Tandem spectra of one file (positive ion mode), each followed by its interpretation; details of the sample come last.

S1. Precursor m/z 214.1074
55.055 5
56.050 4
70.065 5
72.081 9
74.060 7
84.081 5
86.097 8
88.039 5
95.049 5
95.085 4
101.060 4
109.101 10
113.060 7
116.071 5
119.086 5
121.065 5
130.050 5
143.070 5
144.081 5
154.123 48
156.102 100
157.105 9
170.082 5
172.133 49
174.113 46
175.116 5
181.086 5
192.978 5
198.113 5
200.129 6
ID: Likely formula C10H15NO4 ([M+H]+, ion C10H16NO4+). Estimated probability 0.74. tR 1.2 min.
Assigned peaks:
  m/z 170.082 C8H12NO3+
  m/z 156.102 C8H14NO2+
  m/z 143.070 C7H11O3+
  m/z 130.050 C5H8NO3+
  m/z 121.065 C8H9O+
  m/z 119.086 C9H11+
  m/z 116.071 C5H10NO2+
  m/z 113.060 C6H9O2+
  m/z 109.101 C8H13+
  m/z 101.060 C5H9O2+
  m/z 95.085 C7H11+
  m/z 95.049 C6H7O+
  m/z 88.039 C3H6NO2+
  m/z 86.097 C5H12N+
  m/z 84.081 C5H10N+
  m/z 74.060 C3H8NO+
  m/z 72.081 C4H10N+
  m/z 70.065 C4H8N+
  m/z 56.050 C3H6N+
  m/z 55.055 C4H7+

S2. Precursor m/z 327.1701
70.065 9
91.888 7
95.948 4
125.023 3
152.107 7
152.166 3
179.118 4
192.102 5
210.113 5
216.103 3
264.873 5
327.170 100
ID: Ion formula probably C19H23N2O3+. Estimated probability 0.73. tR 1.5 min.
Assigned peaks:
  m/z 327.170 precursor
  m/z 216.103 C13H14NO2+
  m/z 210.113 C11H16NO3+
  m/z 192.102 C11H14NO2+
  m/z 179.118 C10H15N2O+
  m/z 152.107 C9H14NO+
  m/z 125.023 C6H5O3+
  m/z 70.065 C4H8N+

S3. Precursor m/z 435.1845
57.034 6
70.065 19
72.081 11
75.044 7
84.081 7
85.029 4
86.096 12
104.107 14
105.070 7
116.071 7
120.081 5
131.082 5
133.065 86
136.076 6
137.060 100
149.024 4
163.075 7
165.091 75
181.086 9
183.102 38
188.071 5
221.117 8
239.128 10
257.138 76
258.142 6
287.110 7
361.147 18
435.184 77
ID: Small ions: 137.060 C8H9O2+, 136.076 C8H10NO+, 120.081 C8H10N+, 116.071 C5H10NO2+, 105.070 C8H9+, 104.107 C5H14NO+, 86.096 C5H12N+, 84.081 C5H10N+, 75.044 C3H7O2+, 72.081 C4H10N+, 70.065 C4H8N+, 57.034 C3H5O+. Possible markers: 70.065 (proline immonium). No confident formula. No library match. tR 2.2 min.

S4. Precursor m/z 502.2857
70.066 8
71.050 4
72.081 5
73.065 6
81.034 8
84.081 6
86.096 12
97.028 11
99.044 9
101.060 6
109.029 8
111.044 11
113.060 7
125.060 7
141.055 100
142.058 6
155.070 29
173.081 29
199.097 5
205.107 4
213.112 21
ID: Likely formula C21H40O12 ([M+NH4]+, ion C21H44NO12+). Estimated probability 0.86. tR 2.5 min.
Assigned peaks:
  m/z 213.112 C11H17O4+
  m/z 205.107 C9H17O5+
  m/z 199.097 C10H15O4+
  m/z 173.081 C8H13O4+
  m/z 155.070 C8H11O3+
  m/z 141.055 C7H9O3+
  m/z 125.060 C7H9O2+
  m/z 113.060 C6H9O2+
  m/z 111.044 C6H7O2+
  m/z 109.029 C6H5O2+
  m/z 101.060 C5H9O2+
  m/z 99.044 C5H7O2+
  m/z 97.028 C5H5O2+
  m/z 81.034 C5H5O+
  m/z 73.065 C4H9O+
  m/z 71.050 C4H7O+

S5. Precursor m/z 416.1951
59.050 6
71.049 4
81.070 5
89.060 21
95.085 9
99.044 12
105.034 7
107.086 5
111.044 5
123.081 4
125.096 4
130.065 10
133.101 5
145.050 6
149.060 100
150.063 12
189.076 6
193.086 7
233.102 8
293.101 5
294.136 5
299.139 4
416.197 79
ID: Small ions: 145.050 C6H9O4+, 130.065 C9H8N+, 107.086 C8H11+, 99.044 C5H7O2+, 95.085 C7H11+, 89.060 C4H9O2+, 81.070 C6H9+, 59.050 C3H7O+. Possible markers: 89.060 (polyethylene glycol unit). No confident formula. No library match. tR 3.8 min.

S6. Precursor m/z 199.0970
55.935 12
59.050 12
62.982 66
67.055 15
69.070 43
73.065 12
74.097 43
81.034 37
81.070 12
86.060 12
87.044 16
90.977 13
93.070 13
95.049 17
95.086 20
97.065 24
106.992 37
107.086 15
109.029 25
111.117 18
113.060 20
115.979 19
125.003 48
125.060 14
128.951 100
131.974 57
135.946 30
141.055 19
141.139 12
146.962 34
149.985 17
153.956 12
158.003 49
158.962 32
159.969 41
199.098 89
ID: Ion formula probably C10H15O4+. This spectrum alone may not be enough to confirm it. Some main peaks are unassigned, so the spectrum may be mixed. tR 4.9 min.

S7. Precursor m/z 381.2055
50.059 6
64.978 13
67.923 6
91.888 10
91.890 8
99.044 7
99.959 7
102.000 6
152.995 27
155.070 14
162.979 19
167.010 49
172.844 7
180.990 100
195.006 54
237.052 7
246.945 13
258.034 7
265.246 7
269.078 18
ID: Ion formula probably C17H34O7P+. Estimated probability 0.51. tR 5.4 min.
Assigned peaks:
  m/z 269.078 C9H18O7P+
  m/z 237.052 C8H14O6P+
  m/z 195.006 C5H8O6P+
  m/z 180.990 C4H6O6P+
  m/z 167.010 C4H8O5P+
  m/z 162.979 C4H4O5P+
  m/z 155.070 C8H11O3+
  m/z 152.995 C3H6O5P+
  m/z 99.044 C5H7O2+

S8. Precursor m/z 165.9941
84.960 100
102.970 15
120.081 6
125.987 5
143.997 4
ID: Probably not a sample metabolite as such: calcium adduct ion, CaC6H6O3+. Estimated probability 0.61. tR 10.0 min.
